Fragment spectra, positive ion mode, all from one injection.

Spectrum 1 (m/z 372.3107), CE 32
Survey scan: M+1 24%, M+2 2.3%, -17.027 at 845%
strong (>30%): 67.054 [C5H7+] 81.070 [C6H9+] 95.086 [C7H11+] 109.101 [C8H13+] 123.117 [C9H15+] 245.227 [C18H29+] 263.237 [C18H31O+] 283.265 337.272
medium (5-30%): 69.070 [C5H9+] 71.086 [C5H11+] 83.086 [C6H11+] 93.070 [C7H9+] 97.102 [C7H13+] 107.086 [C8H11+] 119.086 [C9H11+] 121.100 [C9H13+] 133.102 [C10H13+] 135.117 [C10H15+] 137.133 [C10H17+] 147.117 [C11H15+] 149.133 [C11H17+] 151.149 [C11H19+] 161.133 [C12H17+] 163.149 [C12H19+] 165.163 [C12H21+] 175.149 [C13H19+] 189.162
Interpretation: Tentatively the lipid MG 18:2 (C21H38O4, [M+NH4]+). Estimated probability 0.51. Retention 959 s.

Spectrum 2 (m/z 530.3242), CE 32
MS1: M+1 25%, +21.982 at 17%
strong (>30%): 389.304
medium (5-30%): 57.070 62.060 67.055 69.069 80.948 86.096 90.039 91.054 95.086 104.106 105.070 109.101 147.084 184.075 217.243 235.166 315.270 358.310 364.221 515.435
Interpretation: Composition C27H49NO7P+; not identified further. Retention 960 s.

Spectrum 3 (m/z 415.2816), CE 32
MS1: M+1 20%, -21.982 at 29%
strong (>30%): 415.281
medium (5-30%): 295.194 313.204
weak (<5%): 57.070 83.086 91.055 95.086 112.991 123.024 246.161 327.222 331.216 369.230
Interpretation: Composition C24H40NaO4+; not identified further. This scan alone may not settle the call. Retention 962 s.

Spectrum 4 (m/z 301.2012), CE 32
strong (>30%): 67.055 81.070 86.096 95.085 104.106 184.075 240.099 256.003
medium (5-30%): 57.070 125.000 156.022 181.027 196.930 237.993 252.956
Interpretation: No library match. Formula: undetermined. Fragments with one fitting formula: 95.085 C7H11+, 86.096 C5H12N+, 81.070 C6H9+, 67.055 C5H7+, 57.070 C4H9+. The spectrum may be mixed. Retention 962 s.

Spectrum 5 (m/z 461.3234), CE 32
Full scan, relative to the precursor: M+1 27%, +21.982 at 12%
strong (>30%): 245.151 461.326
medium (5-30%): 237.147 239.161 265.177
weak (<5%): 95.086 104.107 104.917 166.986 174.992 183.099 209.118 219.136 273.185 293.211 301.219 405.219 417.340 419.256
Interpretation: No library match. Formula: undetermined. Retention 963 s.

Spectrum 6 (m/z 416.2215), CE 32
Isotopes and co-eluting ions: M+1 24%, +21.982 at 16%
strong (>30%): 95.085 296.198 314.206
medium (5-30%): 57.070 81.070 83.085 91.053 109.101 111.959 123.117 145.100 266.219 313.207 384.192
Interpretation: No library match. Formula: undetermined. Fragments with one fitting formula: 123.117 C9H15+, 109.101 C8H13+, 95.085 C7H11+, 83.085 C6H11+, 81.070 C6H9+, 57.070 C4H9+. Retention 965 s.

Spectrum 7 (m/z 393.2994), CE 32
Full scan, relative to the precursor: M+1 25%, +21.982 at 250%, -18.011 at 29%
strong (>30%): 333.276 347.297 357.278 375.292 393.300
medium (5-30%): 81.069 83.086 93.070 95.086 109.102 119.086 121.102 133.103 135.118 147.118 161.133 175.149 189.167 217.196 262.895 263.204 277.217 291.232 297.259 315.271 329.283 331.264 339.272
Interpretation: Composition C24H41O4+; not identified further. Retention 967 s.

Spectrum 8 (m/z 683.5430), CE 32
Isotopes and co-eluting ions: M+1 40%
strong (>30%): 353.266 [C19H38NaO4+]
Interpretation: Ion formula probably C38H76NaO8+. This scan alone may not settle the call. Estimated probability 0.80. Retention 971 s.

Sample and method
Organism or sample type: Homo sapiens
Acquired on: Thermo Q Exactive HF-X Orbitrap
Preparation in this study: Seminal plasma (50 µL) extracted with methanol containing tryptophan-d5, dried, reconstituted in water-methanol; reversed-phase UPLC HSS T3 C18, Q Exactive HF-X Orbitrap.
Run type: standard
Material: NIST SRM 1950 blood plasma
Sample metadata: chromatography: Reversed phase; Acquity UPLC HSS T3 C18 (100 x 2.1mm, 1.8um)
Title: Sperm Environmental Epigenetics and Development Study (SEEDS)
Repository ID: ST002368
